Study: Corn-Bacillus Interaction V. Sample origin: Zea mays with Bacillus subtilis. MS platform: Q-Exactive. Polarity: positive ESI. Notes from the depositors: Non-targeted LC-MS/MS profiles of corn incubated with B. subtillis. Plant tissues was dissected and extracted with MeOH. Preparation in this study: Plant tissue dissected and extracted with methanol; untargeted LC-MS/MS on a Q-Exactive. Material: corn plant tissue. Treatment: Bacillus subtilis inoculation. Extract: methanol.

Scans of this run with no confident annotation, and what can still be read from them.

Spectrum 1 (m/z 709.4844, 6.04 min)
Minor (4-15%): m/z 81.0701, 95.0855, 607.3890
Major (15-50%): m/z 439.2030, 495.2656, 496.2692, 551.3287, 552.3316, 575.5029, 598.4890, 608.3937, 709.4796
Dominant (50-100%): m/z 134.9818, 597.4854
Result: Fragments with one fitting formula: 95.0855 C7H11+, 81.0701 C6H9+.

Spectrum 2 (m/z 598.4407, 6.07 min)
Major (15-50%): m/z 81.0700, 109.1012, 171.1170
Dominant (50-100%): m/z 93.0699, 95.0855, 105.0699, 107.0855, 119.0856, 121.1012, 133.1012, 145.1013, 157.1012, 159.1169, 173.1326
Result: Ranked ion formulas (unconfirmed): C44H56N+ 0.10. Fragments with one fitting formula: 173.1326 C13H17+, 171.1170 C13H15+, 159.1169 C12H15+, 157.1012 C12H13+, 145.1013 C11H13+, 133.1012 C10H13+, 121.1012 C9H13+, 119.0856 C9H11+, 109.1012 C8H13+, 107.0855 C8H11+, 105.0699 C8H9+, 95.0855 C7H11+, 93.0699 C7H9+, 81.0700 C6H9+.

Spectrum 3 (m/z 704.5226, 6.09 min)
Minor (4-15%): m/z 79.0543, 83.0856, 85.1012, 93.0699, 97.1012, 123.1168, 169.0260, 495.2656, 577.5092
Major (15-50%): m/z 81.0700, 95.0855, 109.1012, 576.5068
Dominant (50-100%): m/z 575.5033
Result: Ion C38H75NO8P+, likely [M+NH4]+ of C38H71O8P; structure open. Class: Glycerophospholipids. (p = 0.97).
Assigned peaks: 79.0543 C6H7+; 81.0700 C6H9+; 83.0856 C6H11+; 85.1012 C6H13+; 93.0699 C7H9+; 95.0855 C7H11+; 97.1012 C7H13+; 109.1012 C8H13+; 123.1168 C9H15+; 169.0260 C4H10O5P+; 575.5033 C37H67O4+
Possible structures for C38H71O8P [M+NH4]+ (probability): CCCCCC=CCC=CCCCCCCCC(=O)OC(COC(=O)CCCCCCCCCCCCCCC)COP(=O)(O)OC: 0.30; CCCCCC=CCC=CCCCCCCCC(=O)OCC(COP(=O)(O)OC)OC(=O)CCCCCCCCCCCCCCC (in silico): 0.04; none of these: 0.66

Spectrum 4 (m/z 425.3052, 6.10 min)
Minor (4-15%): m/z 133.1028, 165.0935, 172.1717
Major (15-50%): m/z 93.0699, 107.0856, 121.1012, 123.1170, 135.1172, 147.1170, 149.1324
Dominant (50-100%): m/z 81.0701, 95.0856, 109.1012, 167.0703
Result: Ion C28H41O3+, likely [M+H]+ of C28H40O3; structure open. (p = 0.90).
Assigned peaks: 81.0701 C6H9+; 93.0699 C7H9+; 95.0856 C7H11+; 107.0856 C8H11+; 109.1012 C8H13+; 121.1012 C9H13+; 123.1170 C9H15+; 135.1172 C10H15+; 147.1170 C11H15+; 149.1324 C11H17+; 167.0703 C9H11O3+
Possible structures for C28H40O3 [M+H]+ (probability): COC1=CC(=O)C(C)=C(CC=C(C)CCC=C(C)CCC=C(C)CCC=C(C)C)C1=O: 0.45; COC1=CC(=O)C(CC=C(C)CCC=C(C)CCC=C(C)CCC=C(C)C)=C(C)C1=O (in silico): 0.03; none of these: 0.52

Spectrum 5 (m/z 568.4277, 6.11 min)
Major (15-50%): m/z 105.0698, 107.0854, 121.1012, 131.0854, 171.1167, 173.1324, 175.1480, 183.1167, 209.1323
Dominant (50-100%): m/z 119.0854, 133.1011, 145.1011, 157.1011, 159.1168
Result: Ranked ion formulas (unconfirmed): C36H59NO2P+ 0.09. Fragments with one fitting formula: 173.1324 C13H17+, 171.1167 C13H15+, 159.1168 C12H15+, 157.1011 C12H13+, 145.1011 C11H13+, 133.1011 C10H13+, 131.0854 C10H11+, 121.1012 C9H13+, 119.0854 C9H11+, 107.0854 C8H11+, 105.0698 C8H9+.

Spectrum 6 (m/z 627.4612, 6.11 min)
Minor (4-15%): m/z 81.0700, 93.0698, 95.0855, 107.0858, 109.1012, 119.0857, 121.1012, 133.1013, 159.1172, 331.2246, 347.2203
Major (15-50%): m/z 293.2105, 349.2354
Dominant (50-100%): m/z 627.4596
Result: Tentative composition C39H63O6+.
Assigned peaks: 81.0700 C6H9+; 93.0698 C7H9+; 95.0855 C7H11+; 107.0858 C8H11+; 109.1012 C8H13+; 119.0857 C9H11+; 121.1012 C9H13+; 133.1013 C10H13+; 159.1172 C12H15+; 293.2105 C18H29O3+; 331.2246 C21H31O3+; 347.2203 C21H31O4+; 349.2354 C21H33O4+; 627.4596 precursor

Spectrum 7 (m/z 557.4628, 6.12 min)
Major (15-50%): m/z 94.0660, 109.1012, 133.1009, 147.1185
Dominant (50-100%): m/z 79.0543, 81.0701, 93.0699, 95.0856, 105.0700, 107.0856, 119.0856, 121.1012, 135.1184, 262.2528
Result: Fragments with one fitting formula: 133.1009 C10H13+, 121.1012 C9H13+, 119.0856 C9H11+, 109.1012 C8H13+, 107.0856 C8H11+, 105.0700 C8H9+, 95.0856 C7H11+, 94.0660 C6H8N+, 93.0699 C7H9+, 81.0701 C6H9+, 79.0543 C6H7+.

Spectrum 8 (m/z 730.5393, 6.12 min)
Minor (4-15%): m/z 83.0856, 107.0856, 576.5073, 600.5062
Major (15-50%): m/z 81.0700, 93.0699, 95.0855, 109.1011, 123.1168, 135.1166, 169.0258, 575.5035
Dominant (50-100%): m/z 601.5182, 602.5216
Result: Tentative composition C40H77NO8P+. A better scan would help confirm this. (p = 0.81).
Assigned peaks: 81.0700 C6H9+; 83.0856 C6H11+; 93.0699 C7H9+; 95.0855 C7H11+; 107.0856 C8H11+; 109.1011 C8H13+; 123.1168 C9H15+; 135.1166 C10H15+; 169.0258 C4H10O5P+; 575.5035 C37H67O4+; 601.5182 C39H69O4+

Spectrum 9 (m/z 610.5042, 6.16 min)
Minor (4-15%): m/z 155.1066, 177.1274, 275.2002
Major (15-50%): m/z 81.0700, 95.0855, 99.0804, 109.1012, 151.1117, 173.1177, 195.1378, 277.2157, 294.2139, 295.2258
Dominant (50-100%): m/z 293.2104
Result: Ion C36H68NO6+, likely [M+NH4]+ of C36H64O6; structure open. A better scan would help confirm this. (p = 0.90).
Assigned peaks: 81.0700 C6H9+; 95.0855 C7H11+; 99.0804 C6H11O+; 109.1012 C8H13+; 151.1117 C10H15O+; 155.1066 C9H15O2+; 173.1177 C9H17O3+; 177.1274 C12H17O+; 195.1378 C12H19O2+; 275.2002 C18H27O2+; 277.2157 C18H29O2+; 293.2104 C18H29O3+; 295.2258 C18H31O3+

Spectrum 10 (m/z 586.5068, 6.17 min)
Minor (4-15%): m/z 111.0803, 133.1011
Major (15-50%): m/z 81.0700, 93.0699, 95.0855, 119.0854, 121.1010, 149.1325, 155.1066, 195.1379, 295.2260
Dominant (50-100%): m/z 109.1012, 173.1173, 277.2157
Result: Tentative composition C34H68NO6+. (p = 0.59).
Assigned peaks: 81.0700 C6H9+; 93.0699 C7H9+; 95.0855 C7H11+; 109.1012 C8H13+; 111.0803 C7H11O+; 119.0854 C9H11+; 121.1010 C9H13+; 133.1011 C10H13+; 149.1325 C11H17+; 155.1066 C9H15O2+; 173.1173 C9H17O3+; 195.1379 C12H19O2+; 277.2157 C18H29O2+; 295.2260 C18H31O3+

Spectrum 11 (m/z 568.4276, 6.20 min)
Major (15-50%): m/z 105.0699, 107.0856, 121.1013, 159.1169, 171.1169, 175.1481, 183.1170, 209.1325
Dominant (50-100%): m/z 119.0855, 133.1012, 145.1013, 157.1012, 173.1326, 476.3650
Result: Ranked ion formulas (unconfirmed): C36H59NO2P+ 0.08. Fragments with one fitting formula: 173.1326 C13H17+, 171.1169 C13H15+, 159.1169 C12H15+, 157.1012 C12H13+, 145.1013 C11H13+, 133.1012 C10H13+, 121.1013 C9H13+, 119.0855 C9H11+, 107.0856 C8H11+, 105.0699 C8H9+.

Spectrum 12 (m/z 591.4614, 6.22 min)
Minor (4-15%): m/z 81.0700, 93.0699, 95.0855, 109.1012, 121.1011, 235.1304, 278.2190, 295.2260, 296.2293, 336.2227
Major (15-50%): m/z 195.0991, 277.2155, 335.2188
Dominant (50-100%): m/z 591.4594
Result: Tentative composition C36H63O6+. A better scan would help confirm this.

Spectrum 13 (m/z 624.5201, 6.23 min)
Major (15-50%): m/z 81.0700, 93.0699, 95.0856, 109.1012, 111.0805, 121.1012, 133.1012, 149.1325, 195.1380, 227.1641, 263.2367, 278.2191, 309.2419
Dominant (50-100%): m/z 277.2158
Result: Ion C37H70NO6+, likely [M+NH4]+ of C37H66O6; structure open. (p = 0.81).
Assigned peaks: 81.0700 C6H9+; 93.0699 C7H9+; 95.0856 C7H11+; 109.1012 C8H13+; 111.0805 C7H11O+; 121.1012 C9H13+; 133.1012 C10H13+; 149.1325 C11H17+; 195.1380 C12H19O2+; 227.1641 C13H23O3+; 263.2367 C18H31O+; 277.2158 C18H29O2+; 309.2419 C19H33O3+

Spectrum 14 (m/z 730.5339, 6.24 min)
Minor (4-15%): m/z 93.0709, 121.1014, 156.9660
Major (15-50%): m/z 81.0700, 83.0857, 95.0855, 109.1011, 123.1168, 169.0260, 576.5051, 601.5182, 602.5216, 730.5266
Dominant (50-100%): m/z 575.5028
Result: Tentative composition C40H77NO8P+. A better scan would help confirm this. (p = 0.81).
Assigned peaks: 81.0700 C6H9+; 83.0857 C6H11+; 93.0709 C7H9+; 95.0855 C7H11+; 109.1011 C8H13+; 121.1014 C9H13+; 123.1168 C9H15+; 169.0260 C4H10O5P+; 575.5028 C37H67O4+; 601.5182 C39H69O4+

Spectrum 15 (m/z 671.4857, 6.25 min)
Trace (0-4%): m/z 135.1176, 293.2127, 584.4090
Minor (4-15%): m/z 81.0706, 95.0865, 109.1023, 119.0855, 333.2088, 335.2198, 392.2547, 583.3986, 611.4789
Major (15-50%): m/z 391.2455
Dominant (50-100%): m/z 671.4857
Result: Tentative composition C39H68NaO7+.
Assigned peaks: 81.0706 C6H9+; 95.0865 C7H11+; 119.0855 C9H11+; 135.1176 C10H15+; 293.2127 C18H29O3+; 583.3986 C34H56NaO6+ loss of C5H12O; 671.4857 precursor
